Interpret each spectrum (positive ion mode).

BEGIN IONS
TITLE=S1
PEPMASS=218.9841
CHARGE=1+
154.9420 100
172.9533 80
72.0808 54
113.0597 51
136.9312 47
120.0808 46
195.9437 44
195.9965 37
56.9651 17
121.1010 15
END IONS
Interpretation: No confident formula. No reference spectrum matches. It comes off at 410 s.

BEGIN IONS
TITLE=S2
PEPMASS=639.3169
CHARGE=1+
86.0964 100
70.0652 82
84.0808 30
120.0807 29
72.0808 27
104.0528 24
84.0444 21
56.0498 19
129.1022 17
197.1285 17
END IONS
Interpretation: Likely formula C29H46N6O8S ([M+H]+, ion C29H47N6O8S+). It comes off at 141 s.
Fragment ions: 56.0498 C3H6N+ | 70.0652 C4H8N+ | 72.0808 C4H10N+ | 84.0444 C4H6NO+ | 84.0808 C5H10N+ | 86.0964 C5H12N+ | 104.0528 C4H10NS+ | 120.0807 C8H10N+ | 129.1022 C6H13N2O+ | 197.1285 C10H17N2O2+

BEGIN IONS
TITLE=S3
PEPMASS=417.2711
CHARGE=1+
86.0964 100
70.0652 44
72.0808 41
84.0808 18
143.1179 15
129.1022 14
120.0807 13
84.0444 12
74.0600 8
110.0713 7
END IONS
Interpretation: Likely formula C19H36N4O6 ([M+H]+, ion C19H37N4O6+). Class: Polypeptides. It comes off at 139 s.
Fragment ions: 70.0652 C4H8N+ | 72.0808 C4H10N+ | 74.0600 C3H8NO+ | 84.0444 C4H6NO+ | 84.0808 C5H10N+ | 86.0964 C5H12N+ | 110.0713 C5H8N3+ | 120.0807 C8H10N+ | 129.1022 C6H13N2O+ | 143.1179 C7H15N2O+

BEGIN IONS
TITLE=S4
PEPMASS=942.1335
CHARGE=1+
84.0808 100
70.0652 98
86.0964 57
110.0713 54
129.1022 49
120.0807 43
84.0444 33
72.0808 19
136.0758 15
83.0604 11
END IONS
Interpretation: Low-mass fragments fit 136.0758 C8H10NO+, 129.1022 C6H13N2O+, 120.0807 C8H10N+, 110.0713 C5H8N3+, 86.0964 C5H12N+, 84.0808 C5H10N+, 84.0444 C4H6NO+, 83.0604 C4H7N2+, 72.0808 C4H10N+, 70.0652 C4H8N+. Commonly read as 136.0758 (tyrosine immonium), 120.0807 (phenylalanine immonium), 110.0713 (histidine immonium), though other structures fit. No confident formula. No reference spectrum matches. It comes off at 366 s.

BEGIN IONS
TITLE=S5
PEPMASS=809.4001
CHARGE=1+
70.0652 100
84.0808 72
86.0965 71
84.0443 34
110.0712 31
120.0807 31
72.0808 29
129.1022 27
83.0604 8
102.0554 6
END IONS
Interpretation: Low-mass fragments fit 129.1022 C6H13N2O+, 120.0807 C8H10N+, 110.0712 C5H8N3+, 102.0554 C4H8NO2+, 86.0965 C5H12N+, 84.0808 C5H10N+, 84.0443 C4H6NO+, 83.0604 C4H7N2+, 72.0808 C4H10N+, 70.0652 C4H8N+. Commonly read as 120.0807 (phenylalanine immonium), 110.0712 (histidine immonium), 84.0808 (lysine or pipecolate immonium), though other structures fit. No confident formula. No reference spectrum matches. It comes off at 351 s.

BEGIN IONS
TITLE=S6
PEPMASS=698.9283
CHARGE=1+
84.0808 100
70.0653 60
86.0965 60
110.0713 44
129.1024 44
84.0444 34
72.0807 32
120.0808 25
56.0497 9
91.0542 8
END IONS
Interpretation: Low-mass fragments fit 129.1024 C6H13N2O+, 120.0808 C8H10N+, 110.0713 C5H8N3+, 91.0542 C7H7+, 86.0965 C5H12N+, 84.0808 C5H10N+, 84.0444 C4H6NO+, 72.0807 C4H10N+, 70.0653 C4H8N+, 56.0497 C3H6N+. Commonly read as 120.0808 (phenylalanine immonium), 110.0713 (histidine immonium), 86.0965 (leucine or isoleucine immonium), though other structures fit. No confident formula. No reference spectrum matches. It comes off at 377 s.

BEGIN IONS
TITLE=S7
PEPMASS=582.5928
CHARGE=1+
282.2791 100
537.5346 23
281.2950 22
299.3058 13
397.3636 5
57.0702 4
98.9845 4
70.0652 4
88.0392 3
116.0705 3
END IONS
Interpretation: Tentatively N-[2-(hexadecanoylamino)ethyl]octadecanamide, CCCCCCCCCCCCCCCCCC(=O)NCCNC(=O)CCCCCCCCCCCCCCC or a related isomer (C36H72N2O2, [M+NH4]+). It comes off at 264 s.
Candidates for C36H72N2O2 [M+NH4]+, with the chance of each: N-[2-(hexadecanoylamino)ethyl]octadecanamide, CCCCCCCCCCCCCCCCCC(=O)NCCNC(=O)CCCCCCCCCCCCCCC 63% | something else 37%
Fragment ions: 281.2950 C18H37N2+ | 282.2791 C18H36NO+ | 299.3058 C18H39N2O+ | 537.5346 C34H69N2O2+

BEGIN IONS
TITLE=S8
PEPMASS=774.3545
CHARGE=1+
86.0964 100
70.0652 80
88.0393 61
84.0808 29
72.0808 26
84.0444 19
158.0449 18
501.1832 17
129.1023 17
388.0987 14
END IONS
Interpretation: Low-mass fragments fit 158.0449 C6H8NO4+, 129.1023 C6H13N2O+, 88.0393 C3H6NO2+, 86.0964 C5H12N+, 84.0808 C5H10N+, 84.0444 C4H6NO+, 72.0808 C4H10N+, 70.0652 C4H8N+. Commonly read as 86.0964 (leucine or isoleucine immonium), 84.0808 (lysine or pipecolate immonium), 84.0444 (glutamate or glutamine fragment), though other structures fit. No confident formula. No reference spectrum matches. It comes off at 143 s.

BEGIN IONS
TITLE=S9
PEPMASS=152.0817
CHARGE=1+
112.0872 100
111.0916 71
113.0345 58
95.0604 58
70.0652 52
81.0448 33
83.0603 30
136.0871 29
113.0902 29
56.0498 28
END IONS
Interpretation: Best ion formula, uncertain: C7H10N3O+. It comes off at 302 s.
Fragment ions: 56.0498 C3H6N+ | 70.0652 C4H8N+ | 81.0448 C4H5N2+ | 83.0603 C4H7N2+ | 95.0604 C5H7N2+

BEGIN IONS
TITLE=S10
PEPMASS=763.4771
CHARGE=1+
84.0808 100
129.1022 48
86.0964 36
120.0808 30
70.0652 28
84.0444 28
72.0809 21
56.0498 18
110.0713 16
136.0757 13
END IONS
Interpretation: Low-mass fragments fit 136.0757 C8H10NO+, 129.1022 C6H13N2O+, 120.0808 C8H10N+, 110.0713 C5H8N3+, 86.0964 C5H12N+, 84.0808 C5H10N+, 84.0444 C4H6NO+, 72.0809 C4H10N+, 70.0652 C4H8N+, 56.0498 C3H6N+. Commonly read as 120.0808 (phenylalanine immonium), 110.0713 (histidine immonium), 86.0964 (leucine or isoleucine immonium), though other structures fit. No confident formula. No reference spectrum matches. It comes off at 372 s.

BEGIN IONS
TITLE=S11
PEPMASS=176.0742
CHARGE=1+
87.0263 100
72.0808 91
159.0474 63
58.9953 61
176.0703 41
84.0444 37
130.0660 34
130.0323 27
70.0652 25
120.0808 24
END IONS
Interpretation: Likely formula C7H13NO2S ([M+H]+, ion C7H14NO2S+). Class: Carboxylic acids and derivatives. It comes off at 57 s.
Candidates for C7H13NO2S [M+H]+, with the chance of each: 2-propyl-1,3-thiazolidine-4-carboxylic acid, CCCC1NC(C(=O)O)CS1 18% | 2-propan-2-yl-1,3-thiazolidine-4-carboxylic acid, CC(C)C1NC(C(=O)O)CS1 7% | something else 75%
Fragment ions: 58.9953 C2H3S+ | 70.0652 C4H8N+ | 72.0808 C4H10N+ | 84.0444 C4H6NO+ | 87.0263 C4H7S+ | 130.0323 C5H8NOS+ | 159.0474 C7H11O2S+

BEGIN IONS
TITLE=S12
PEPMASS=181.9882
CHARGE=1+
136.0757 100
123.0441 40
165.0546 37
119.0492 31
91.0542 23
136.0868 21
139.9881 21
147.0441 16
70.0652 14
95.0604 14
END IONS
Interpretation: No confident formula. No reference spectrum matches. It comes off at 312 s.

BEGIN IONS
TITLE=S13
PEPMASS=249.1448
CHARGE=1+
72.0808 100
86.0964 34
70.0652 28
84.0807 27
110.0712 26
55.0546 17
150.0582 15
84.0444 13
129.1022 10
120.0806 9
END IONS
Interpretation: Low-mass fragments fit 129.1022 C6H13N2O+, 110.0712 C5H8N3+, 86.0964 C5H12N+, 84.0807 C5H10N+, 84.0444 C4H6NO+, 72.0808 C4H10N+, 70.0652 C4H8N+, 55.0546 C4H7+. Commonly read as 110.0712 (histidine immonium), 86.0964 (leucine or isoleucine immonium), 84.0807 (lysine or pipecolate immonium), though other structures fit. No confident formula. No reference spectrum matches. It comes off at 71 s.

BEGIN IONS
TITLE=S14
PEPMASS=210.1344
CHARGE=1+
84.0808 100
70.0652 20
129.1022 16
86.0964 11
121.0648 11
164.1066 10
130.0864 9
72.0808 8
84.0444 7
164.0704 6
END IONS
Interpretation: Low-mass fragments fit 164.1066 C10H14NO+, 129.1022 C6H13N2O+, 86.0964 C5H12N+, 72.0808 C4H10N+. Candidate ion formulas, none certain: C9H16N5O+ (score 0.45, explains 71%). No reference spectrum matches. It comes off at 54 s.

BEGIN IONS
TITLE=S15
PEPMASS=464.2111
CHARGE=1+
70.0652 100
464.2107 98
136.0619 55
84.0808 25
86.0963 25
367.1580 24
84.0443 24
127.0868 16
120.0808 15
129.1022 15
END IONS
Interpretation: Likely formula C19H31N5O7 ([M+Na]+, ion C19H31N5NaO7+). Class: Polypeptides. A better scan would help confirm this. It comes off at 99 s.
Candidates for C19H31N5O7 [M+Na]+, with the chance of each: CC(NC(=O)C1CCCN1C(=O)C(C)NC(=O)C(N)CO)C(=O)N1CCCC1C(=O)O (in silico) 17% | something else 83%
Fragment ions: 70.0652 C4H8N+ | 84.0443 C4H6NO+ | 84.0808 C5H10N+ | 86.0963 C5H12N+ | 120.0808 C8H10N+ | 127.0868 C6H11N2O+ | 129.1022 C6H13N2O+ | 136.0619 C5H6N5+ | 367.1580 C14H24N4NaO6+ | 464.2107 C19H31N5NaO7+ precursor

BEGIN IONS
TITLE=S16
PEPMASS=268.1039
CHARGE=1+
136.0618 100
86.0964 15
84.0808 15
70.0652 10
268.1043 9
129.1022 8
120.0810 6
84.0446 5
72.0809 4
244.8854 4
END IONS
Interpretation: Tentatively Adenosine, Nc1ncnc2c1ncn2C1OC(CO)C(O)C1O or a related isomer (C10H13N5O4, [M+H]+). It comes off at 109 s.
Candidates for C10H13N5O4 [M+H]+, with the chance of each: Adenosine, Nc1ncnc2c1ncn2C1OC(CO)C(O)C1O 12% | something else 88%
Fragment ions: 70.0652 C4H8N+ | 72.0809 C4H10N+ | 84.0446 C4H6NO+ | 84.0808 C5H10N+ | 120.0810 C8H10N+ | 136.0618 C5H6N5+ | 268.1043 C10H14N5O4+ precursor

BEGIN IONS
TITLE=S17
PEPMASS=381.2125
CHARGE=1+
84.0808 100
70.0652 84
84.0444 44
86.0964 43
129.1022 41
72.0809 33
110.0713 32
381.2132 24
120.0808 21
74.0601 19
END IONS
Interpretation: Low-mass fragments fit 129.1022 C6H13N2O+, 120.0808 C8H10N+, 110.0713 C5H8N3+, 86.0964 C5H12N+, 84.0808 C5H10N+, 84.0444 C4H6NO+, 74.0601 C3H8NO+, 72.0809 C4H10N+, 70.0652 C4H8N+. Commonly read as 120.0808 (phenylalanine immonium), 110.0713 (histidine immonium), 86.0964 (leucine or isoleucine immonium), though other structures fit. Candidate ion formulas, none certain: C18H29N4O5+ (score 0.27, explains 100%). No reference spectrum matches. It comes off at 49 s.

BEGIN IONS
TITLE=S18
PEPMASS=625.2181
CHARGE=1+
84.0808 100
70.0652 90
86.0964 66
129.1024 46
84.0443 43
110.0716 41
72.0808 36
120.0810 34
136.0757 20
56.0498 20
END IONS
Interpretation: Low-mass fragments fit 136.0757 C8H10NO+, 129.1024 C6H13N2O+, 120.0810 C8H10N+, 110.0716 C5H8N3+, 86.0964 C5H12N+, 84.0808 C5H10N+, 84.0443 C4H6NO+, 72.0808 C4H10N+, 70.0652 C4H8N+, 56.0498 C3H6N+. Commonly read as 136.0757 (tyrosine immonium), 120.0810 (phenylalanine immonium), 110.0716 (histidine immonium), though other structures fit. Candidate ion formulas, none certain: C23H37N4O16+ (score 0.23, explains 98%); C35H33N2O9+ (score 0.13, explains 91%). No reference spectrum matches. It comes off at 365 s.

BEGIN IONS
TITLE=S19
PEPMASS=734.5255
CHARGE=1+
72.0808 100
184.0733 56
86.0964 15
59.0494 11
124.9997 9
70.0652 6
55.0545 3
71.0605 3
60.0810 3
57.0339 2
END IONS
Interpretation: Low-mass fragments fit 86.0964 C5H12N+, 72.0808 C4H10N+, 70.0652 C4H8N+, 59.0494 C3H7O+. No confident formula. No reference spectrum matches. It comes off at 308 s.

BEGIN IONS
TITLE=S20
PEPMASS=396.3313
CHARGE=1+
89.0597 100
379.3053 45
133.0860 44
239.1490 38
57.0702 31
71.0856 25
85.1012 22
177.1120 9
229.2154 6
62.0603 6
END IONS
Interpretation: Tentatively 2-[2-[2-[2-(2-decoxyethoxy)ethoxy]ethoxy]ethoxy]ethanol, CCCCCCCCCCOCCOCCOCCOCCOCCO or a related isomer (C20H42O6, [M+NH4]+). Class: Organooxygen compounds. It comes off at 180 s.
Candidates for C20H42O6 [M+NH4]+, with the chance of each: 2-[2-[2-[2-(2-decoxyethoxy)ethoxy]ethoxy]ethoxy]ethanol, CCCCCCCCCCOCCOCCOCCOCCOCCO 52% | CCCCC(C)CCCCOCCOCCOCCOCCOCCO 6% | CCCCCCC(C)CCOCCOCCOCCOCCOCCO 5% | CC(C)CCCCCCCOCCOCCOCCOCCOCCO 4% | CCCCCC(C)CCCOCCOCCOCCOCCOCCO 4% | something else 29%
Fragment ions: 57.0702 C4H9+ | 71.0856 C5H11+ | 85.1012 C6H13+ | 89.0597 C4H9O2+ | 133.0860 C6H13O3+ | 177.1120 C8H17O4+ | 239.1490 C10H23O6+ | 379.3053 C20H43O6+

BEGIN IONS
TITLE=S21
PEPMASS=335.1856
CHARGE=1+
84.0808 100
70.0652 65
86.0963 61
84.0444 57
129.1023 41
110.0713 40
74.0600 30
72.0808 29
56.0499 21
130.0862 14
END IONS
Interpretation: Low-mass fragments fit 130.0862 C6H12NO2+, 129.1023 C6H13N2O+, 110.0713 C5H8N3+, 86.0963 C5H12N+, 84.0808 C5H10N+, 84.0444 C4H6NO+, 74.0600 C3H8NO+, 72.0808 C4H10N+, 70.0652 C4H8N+, 56.0499 C3H6N+. Commonly read as 110.0713 (histidine immonium), 86.0963 (leucine or isoleucine immonium), 84.0808 (lysine or pipecolate immonium), though other structures fit. No confident formula. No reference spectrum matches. It comes off at 103 s.

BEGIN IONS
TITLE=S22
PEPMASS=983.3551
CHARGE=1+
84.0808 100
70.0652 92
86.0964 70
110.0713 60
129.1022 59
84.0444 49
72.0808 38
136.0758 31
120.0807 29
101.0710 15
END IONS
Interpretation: Low-mass fragments fit 136.0758 C8H10NO+, 129.1022 C6H13N2O+, 120.0807 C8H10N+, 110.0713 C5H8N3+, 101.0710 C4H9N2O+, 86.0964 C5H12N+, 84.0808 C5H10N+, 84.0444 C4H6NO+, 72.0808 C4H10N+, 70.0652 C4H8N+. Commonly read as 136.0758 (tyrosine immonium), 120.0807 (phenylalanine immonium), 110.0713 (histidine immonium), though other structures fit. No confident formula. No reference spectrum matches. It comes off at 361 s.

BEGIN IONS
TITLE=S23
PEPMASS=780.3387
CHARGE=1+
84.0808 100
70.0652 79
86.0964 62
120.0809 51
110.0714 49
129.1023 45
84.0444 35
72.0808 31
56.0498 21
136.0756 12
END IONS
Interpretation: Low-mass fragments fit 136.0756 C8H10NO+, 129.1023 C6H13N2O+, 120.0809 C8H10N+, 110.0714 C5H8N3+, 86.0964 C5H12N+, 84.0808 C5H10N+, 84.0444 C4H6NO+, 72.0808 C4H10N+, 70.0652 C4H8N+, 56.0498 C3H6N+. Commonly read as 120.0809 (phenylalanine immonium), 110.0714 (histidine immonium), 86.0964 (leucine or isoleucine immonium), though other structures fit. No confident formula. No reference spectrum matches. It comes off at 373 s.

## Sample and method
Sample origin: Mus musculus
MS platform: Q Exactive
Study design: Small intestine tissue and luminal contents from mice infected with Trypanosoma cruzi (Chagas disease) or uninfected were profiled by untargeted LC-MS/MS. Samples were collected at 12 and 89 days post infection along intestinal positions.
Material: small intestine tissue
Health: Chagas disease
Distance from anus: 35 cm
Time: 12 days post infection
Setting: jejunum
Method: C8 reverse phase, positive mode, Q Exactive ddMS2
Treatment: Trypanosoma cruzi infection
Dataset: Mice GIMap Small-Intestine Positive
MassIVE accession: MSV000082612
